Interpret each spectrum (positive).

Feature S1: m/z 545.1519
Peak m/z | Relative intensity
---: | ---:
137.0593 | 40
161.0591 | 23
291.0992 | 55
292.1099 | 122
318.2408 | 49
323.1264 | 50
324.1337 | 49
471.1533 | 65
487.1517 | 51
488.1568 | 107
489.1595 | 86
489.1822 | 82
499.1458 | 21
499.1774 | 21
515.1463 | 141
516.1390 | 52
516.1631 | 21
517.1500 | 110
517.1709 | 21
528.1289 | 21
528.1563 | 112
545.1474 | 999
Mass differences fit NH3 to 528.1289, CH2O2 to 499.1458, C2H2O3 to 471.1533. No confident formula. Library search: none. Retention time: 7.1 min.

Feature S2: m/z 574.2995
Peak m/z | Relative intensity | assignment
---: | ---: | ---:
85.0659 | 61 | C5H9O+
121.0988 | 72 | 
149.0222 | 180 | C8H5O3+
167.0679 | 411 | 
171.1123 | 86 | 
191.0728 | 576 | 
199.0789 | 382 | 
261.0918 | 119 | C18H13O2+
279.0922 | 219 | 
279.2361 | 82 | 
289.0826 | 501 | 
290.0881 | 84 | 
293.1128 | 169 | 
296.2486 | 141 | 
296.2647 | 85 | 
306.0950 | 57 | 
321.1167 | 851 | C13H21O9+
353.1349 | 999 | 
353.1571 | 369 | C18H25O7+
391.1401 | 97 | C20H23O8+
423.1702 | 203 | 
455.2054 | 699 | C26H31O7+
The ion is C31H44NO9+. Class: 2-arylbenzofuran flavonoids. Retention time: 6.9 min.

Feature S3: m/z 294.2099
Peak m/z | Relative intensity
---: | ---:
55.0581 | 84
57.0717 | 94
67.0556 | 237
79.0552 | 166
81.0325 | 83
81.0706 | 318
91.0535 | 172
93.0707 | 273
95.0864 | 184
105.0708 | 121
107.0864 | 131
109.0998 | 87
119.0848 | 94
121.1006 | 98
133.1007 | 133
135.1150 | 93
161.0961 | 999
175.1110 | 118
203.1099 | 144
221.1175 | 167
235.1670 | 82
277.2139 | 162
Low-mass fragments fit 107.0864 C8H11+, 105.0708 C8H9+, 93.0707 C7H9+, 81.0706 C6H9+, 79.0552 C6H7+, 67.0556 C5H7+. Tentative formulas, best first: C14H32NO3S+ 0.15. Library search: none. Retention time: 6.8 min.

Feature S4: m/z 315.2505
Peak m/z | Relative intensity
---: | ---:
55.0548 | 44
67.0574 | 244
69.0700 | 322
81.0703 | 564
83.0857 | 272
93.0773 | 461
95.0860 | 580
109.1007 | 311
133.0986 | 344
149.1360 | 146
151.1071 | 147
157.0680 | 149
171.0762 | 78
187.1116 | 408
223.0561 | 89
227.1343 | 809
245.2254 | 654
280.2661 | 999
The ion is C18H35O4+. This scan alone may not settle the call. Retention time: 6.9 min.

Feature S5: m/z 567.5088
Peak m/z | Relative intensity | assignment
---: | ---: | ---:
109.1023 | 78 | C8H13+
119.0864 | 91 | C9H11+
121.0991 | 87 | 
135.1150 | 87 | 
147.0745 | 71 | 
175.1467 | 77 | C13H19+
223.1649 | 75 | C9H23N2O4+
235.2117 | 89 | 
246.2373 | 176 | 
252.2032 | 73 | 
252.2386 | 106 | 
253.2161 | 139 | C16H29O2+
263.2358 | 216 | C18H31O+
264.2401 | 122 | 
270.2428 | 328 | C16H32NO2+
279.2265 | 111 | C13H31N2O4+
280.2639 | 999 | C18H34NO+
281.2664 | 481 | 
291.1864 | 78 | 
296.2650 | 143 | 
297.2613 | 129 | 
521.3445 | 76 | 
Best ion formula, uncertain: C34H67N2O4+. Retention time: 6.8 min.

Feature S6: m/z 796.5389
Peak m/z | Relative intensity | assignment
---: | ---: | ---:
87.0441 | 49 | C4H7O2+
89.0599 | 79 | C4H9O2+
133.0877 | 75 | 
137.0542 | 15 | 
161.0631 | 16 | 
233.1914 | 38 | C16H25O+
235.1345 | 19 | C14H19O3+
265.1628 | 20 | C12H25O6+
277.2225 | 140 | 
309.2036 | 22 | C18H29O4+
321.2401 | 56 | C20H33O3+
447.2627 | 39 | C22H39O9+
779.4951 | 52 | 
779.5122 | 319 | C40H75O14+ (loss of NH3)
796.5452 | 999 | precursor
Best ion formula, uncertain: C40H78NO14+. Retention time: 7.0 min.

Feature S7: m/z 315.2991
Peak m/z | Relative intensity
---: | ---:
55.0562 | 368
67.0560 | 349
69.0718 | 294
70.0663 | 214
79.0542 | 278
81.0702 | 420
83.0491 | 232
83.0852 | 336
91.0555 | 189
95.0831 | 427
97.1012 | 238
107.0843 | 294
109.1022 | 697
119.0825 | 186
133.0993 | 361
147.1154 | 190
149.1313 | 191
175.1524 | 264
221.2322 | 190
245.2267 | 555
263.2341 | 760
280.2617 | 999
Mass differences fit H2O + NH3 to 280.2617. Low-mass fragments fit 109.1022 C8H13+, 97.1012 C7H13+, 83.0852 C6H11+, 81.0702 C6H9+, 79.0542 C6H7+, 70.0663 C4H8N+. Often a marker: 70.0663 (proline immonium); isomers are possible. No confident formula. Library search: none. Retention time: 7.1 min.

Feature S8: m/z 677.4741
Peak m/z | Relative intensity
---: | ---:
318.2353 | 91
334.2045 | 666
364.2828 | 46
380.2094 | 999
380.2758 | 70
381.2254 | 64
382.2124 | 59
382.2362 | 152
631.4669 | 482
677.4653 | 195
Mass differences fit CH2O2 to 631.4669. Tentative formulas, best first: C38H65N2O8+ 0.33. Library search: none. Retention time: 6.8 min.

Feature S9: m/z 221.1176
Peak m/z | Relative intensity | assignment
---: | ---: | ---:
77.0407 | 77 | 
79.0581 | 42 | 
91.0549 | 109 | C7H7+
105.0694 | 223 | C8H9+
107.0490 | 42 | C7H7O+
115.0534 | 101 | C9H7+
121.0639 | 100 | C8H9O+
128.0612 | 46 | 
131.0491 | 153 | C9H7O+ (loss of C4H10O2)
131.0895 | 46 | 
133.0636 | 93 | C9H9O+ (loss of C4H8O2)
137.0606 | 86 | C8H9O2+ (loss of C5H8O)
143.0854 | 40 | C11H11+ (loss of C2H6O3)
145.0630 | 118 | 
146.0706 | 292 | 
147.0789 | 70 | 
161.0078 | 69 | 
161.0954 | 999 | C11H13O+ (loss of C2H4O2)
221.1170 | 160 | precursor
Ion C13H17O3+, likely [M+H]+ of C13H16O3; structure open. Retention time: 6.8 min.

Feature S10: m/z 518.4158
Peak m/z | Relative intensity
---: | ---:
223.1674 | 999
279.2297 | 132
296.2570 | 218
Tentative formulas, best first: C27H56N3O6+ 0.16. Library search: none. Retention time: 6.8 min.

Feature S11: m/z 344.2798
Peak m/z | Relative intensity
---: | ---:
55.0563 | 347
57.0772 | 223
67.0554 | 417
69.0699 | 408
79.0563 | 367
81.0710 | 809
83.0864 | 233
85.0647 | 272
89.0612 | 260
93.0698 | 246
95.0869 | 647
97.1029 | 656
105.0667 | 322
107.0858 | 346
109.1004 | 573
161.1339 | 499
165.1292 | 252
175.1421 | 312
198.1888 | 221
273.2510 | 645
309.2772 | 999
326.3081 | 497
Best ion formula, uncertain: C19H38NO4+. Much of the strong signal is not assigned to this ion. Retention time: 7.1 min.

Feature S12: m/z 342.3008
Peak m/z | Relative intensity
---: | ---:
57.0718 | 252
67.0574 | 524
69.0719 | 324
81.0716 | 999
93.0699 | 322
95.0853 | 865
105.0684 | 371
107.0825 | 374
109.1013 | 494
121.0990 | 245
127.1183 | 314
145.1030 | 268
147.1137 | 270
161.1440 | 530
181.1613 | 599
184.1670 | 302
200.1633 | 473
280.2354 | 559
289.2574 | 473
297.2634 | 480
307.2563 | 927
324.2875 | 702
Best ion formula, uncertain: C20H40NO3+. This scan alone may not settle the call. Much of the strong signal is not assigned to this ion. Retention time: 6.8 min.

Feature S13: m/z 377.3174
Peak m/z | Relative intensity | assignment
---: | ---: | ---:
80.0503 | 999 | C5H6N+
95.0864 | 74 | C7H11+
245.2271 | 44 | C18H29+
263.2288 | 130 | 
280.2535 | 111 | 
280.2672 | 63 | 
The ion is C23H41N2O2+. This scan alone may not settle the call. Retention time: 6.8 min.

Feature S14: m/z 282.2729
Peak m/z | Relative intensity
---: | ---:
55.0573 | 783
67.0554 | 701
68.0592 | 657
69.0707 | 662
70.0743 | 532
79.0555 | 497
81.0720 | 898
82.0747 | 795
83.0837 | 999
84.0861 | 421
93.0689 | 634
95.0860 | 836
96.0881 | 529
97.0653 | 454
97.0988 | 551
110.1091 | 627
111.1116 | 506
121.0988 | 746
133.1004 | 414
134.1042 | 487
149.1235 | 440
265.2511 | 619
Low-mass fragments fit 79.0555 C6H7+, 69.0707 C5H9+, 67.0554 C5H7+. No confident formula. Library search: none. Retention time: 7.1 min.

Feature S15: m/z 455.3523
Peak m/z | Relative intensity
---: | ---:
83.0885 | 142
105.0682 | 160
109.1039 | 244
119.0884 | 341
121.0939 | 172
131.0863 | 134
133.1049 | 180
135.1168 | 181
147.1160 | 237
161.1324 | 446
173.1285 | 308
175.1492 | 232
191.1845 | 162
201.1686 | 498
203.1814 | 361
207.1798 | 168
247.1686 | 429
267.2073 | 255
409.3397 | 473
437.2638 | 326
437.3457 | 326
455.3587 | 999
Ion C30H47O3+, likely [M+H]+ of C30H46O3; structure open. Retention time: 7.1 min.

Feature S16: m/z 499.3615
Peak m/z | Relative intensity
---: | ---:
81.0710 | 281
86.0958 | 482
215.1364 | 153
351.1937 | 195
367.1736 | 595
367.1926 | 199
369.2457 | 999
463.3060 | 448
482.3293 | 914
Low-mass fragments fit 86.0958 C5H12N+, 81.0710 C6H9+. Often a marker: 86.0958 (leucine or isoleucine immonium); isomers are possible. No confident formula. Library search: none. Retention time: 7.0 min.

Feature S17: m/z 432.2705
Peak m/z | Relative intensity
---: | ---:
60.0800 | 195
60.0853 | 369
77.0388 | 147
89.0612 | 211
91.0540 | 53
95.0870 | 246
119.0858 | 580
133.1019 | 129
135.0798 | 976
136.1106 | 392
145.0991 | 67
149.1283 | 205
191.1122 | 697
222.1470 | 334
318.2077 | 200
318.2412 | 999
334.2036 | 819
Low-mass fragments fit 133.1019 C10H13+, 119.0858 C9H11+, 95.0870 C7H11+, 89.0612 C4H9O2+, 77.0388 C6H5+, 60.0800 C3H10N+. Often a marker: 89.0612 (polyethylene glycol unit); isomers are possible. No confident formula. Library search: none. Retention time: 6.9 min.

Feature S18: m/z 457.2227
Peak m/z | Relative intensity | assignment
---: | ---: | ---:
105.0682 | 59 | 
131.0471 | 118 | 
133.0634 | 225 | 
149.0593 | 42 | C9H9O2+
161.0594 | 329 | C10H9O2+
163.0736 | 244 | 
178.0690 | 77 | 
189.1642 | 79 | C14H21+
193.0869 | 999 | C11H13O3+
291.1033 | 85 | 
439.3718 | 145 | 
Best ion formula, uncertain: C26H33O7+. This scan alone may not settle the call. Retention time: 7.1 min.

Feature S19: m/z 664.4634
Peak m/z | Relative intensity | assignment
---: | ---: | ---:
89.0605 | 58 | C4H9O2+
133.0862 | 90 | C6H13O3+
133.1008 | 20 | C10H13+
147.0774 | 27 | 
177.1106 | 40 | 
209.1176 | 34 | C12H17O3+
233.1908 | 41 | C16H25O+
259.2065 | 16 | C18H27O+
277.2175 | 129 | C18H29O2+
302.2310 | 18 | C16H32NO4+
319.2491 | 48 | C17H35O5+
320.2507 | 160 | 
321.2377 | 18 | 
348.2369 | 19 | C17H34NO6+
349.2431 | 55 | 
367.1389 | 53 | 
535.3154 | 23 | C26H47O11+
603.4172 | 21 | 
618.5165 | 19 | 
647.4086 | 92 | 
647.4435 | 268 | 
664.4589 | 999 | precursor
The ion is C34H66NO11+. Class: Benzene and substituted derivatives. This scan alone may not settle the call. Retention time: 7.1 min.

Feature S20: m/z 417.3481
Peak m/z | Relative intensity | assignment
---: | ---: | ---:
57.0709 | 54 | C4H9+
95.0857 | 104 | C7H11+
105.0712 | 292 | C8H9+
122.0964 | 999 | C8H12N+
345.3179 | 132 | C24H41O+ (loss of C2H4N2O)
Best ion formula, uncertain: C26H45N2O2+. Retention time: 7.0 min.
Candidates for C26H41NO2 [M+NH4]+, with the chance of each: 24% heptadec-4-ynyl N-(2-phenylethyl)carbamate, CCCCCCCCCCCCC#CCCCOC(=O)NCCc1ccccc1 | 76% not listed

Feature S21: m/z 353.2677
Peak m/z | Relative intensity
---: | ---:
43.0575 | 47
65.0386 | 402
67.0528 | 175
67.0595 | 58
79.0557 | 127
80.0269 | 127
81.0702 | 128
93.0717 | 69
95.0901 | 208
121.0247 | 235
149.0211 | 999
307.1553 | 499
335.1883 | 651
The ion is C21H37O4+. This scan alone may not settle the call. Much of the strong signal is not assigned to this ion. Retention time: 7.1 min.

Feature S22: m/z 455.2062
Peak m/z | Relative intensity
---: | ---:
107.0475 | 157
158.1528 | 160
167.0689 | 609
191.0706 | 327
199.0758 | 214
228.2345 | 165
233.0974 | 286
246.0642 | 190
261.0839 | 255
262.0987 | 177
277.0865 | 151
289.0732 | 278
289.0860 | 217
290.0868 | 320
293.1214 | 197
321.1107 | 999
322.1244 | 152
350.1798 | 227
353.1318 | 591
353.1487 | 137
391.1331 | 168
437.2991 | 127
Best ion formula, uncertain: C26H31O7+. This scan alone may not settle the call. Retention time: 6.9 min.

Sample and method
Source given for the study: unidentified soil organisms
MS platform: TripleTOF 5600
Study design: Untargeted metabolomics of soil samples was used to study how soil metabolites change under different nitrogen deposition conditions.
Method: positive mode, TripleTOF 5600
Material: soil
Dataset: Nitrogen deposition soil samples
Tags: untargeted soil metabolomics
